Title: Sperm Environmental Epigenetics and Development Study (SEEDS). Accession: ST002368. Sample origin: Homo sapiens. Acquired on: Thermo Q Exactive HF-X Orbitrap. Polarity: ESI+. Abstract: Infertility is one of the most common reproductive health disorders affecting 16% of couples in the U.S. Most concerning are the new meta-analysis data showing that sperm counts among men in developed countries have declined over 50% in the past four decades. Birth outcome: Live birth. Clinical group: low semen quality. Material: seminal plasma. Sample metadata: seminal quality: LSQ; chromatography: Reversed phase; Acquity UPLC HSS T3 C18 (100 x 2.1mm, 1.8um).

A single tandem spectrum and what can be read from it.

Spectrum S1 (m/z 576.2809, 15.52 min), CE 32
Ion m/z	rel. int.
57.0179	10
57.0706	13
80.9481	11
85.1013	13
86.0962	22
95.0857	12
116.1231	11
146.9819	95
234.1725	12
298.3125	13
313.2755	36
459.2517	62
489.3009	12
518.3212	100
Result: Fragments with one fitting formula: 95.0857 C7H11+, 86.0962 C5H12N+, 85.1013 C6H13+.
